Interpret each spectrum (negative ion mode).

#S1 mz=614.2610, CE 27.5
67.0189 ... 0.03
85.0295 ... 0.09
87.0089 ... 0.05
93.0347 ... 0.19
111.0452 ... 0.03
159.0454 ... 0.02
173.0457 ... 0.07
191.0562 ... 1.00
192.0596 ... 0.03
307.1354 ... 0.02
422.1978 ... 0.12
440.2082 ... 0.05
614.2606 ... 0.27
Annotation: Ranked ion formulas (unconfirmed): C32H40NO11-, score 0.77. Top candidate: [M-H]- of C32H41NO11. Under C32H40NO11-: main product ions: 440.2082 C25H30NO6-, 422.1978 C25H28NO5-, 191.0562 C7H11O6-, 173.0457 C7H9O5-, 93.0347 C6H5O-, 87.0089 C3H3O3-, 85.0295 C4H5O2-.

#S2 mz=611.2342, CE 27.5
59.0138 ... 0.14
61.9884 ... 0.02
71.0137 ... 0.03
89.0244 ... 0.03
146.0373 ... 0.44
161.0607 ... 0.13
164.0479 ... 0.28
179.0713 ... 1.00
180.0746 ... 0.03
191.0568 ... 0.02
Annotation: C29H39O14-; most likely C28H38O12 as [M+HCOO]-. No structure assigned. Confidence 0.75.
Annotated peaks: 59.0138 C2H3O2- | 146.0373 C9H6O2-• | 161.0607 C10H9O2- | 164.0479 C9H8O3-• | 179.0713 C10H11O3-

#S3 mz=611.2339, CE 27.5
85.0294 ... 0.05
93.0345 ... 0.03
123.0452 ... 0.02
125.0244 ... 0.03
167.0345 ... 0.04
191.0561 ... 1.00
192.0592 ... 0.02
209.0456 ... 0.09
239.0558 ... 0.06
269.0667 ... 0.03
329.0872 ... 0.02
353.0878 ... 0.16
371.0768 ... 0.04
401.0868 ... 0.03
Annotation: Ion formula probably C29H39O14-. Confidence 0.57.
Annotated peaks: 85.0294 C4H5O2- | 167.0345 C8H7O4- | 191.0561 C7H11O6- | 209.0456 C10H9O5- | 239.0558 C11H11O6- | 353.0878 C16H17O9-

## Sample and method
Study organism: Zanthoxylum armatum
Acquired on: Q Exactive
Dataset: Reference metabolome of Zanthoxylum armatum, several tissues, redundant spectra removed
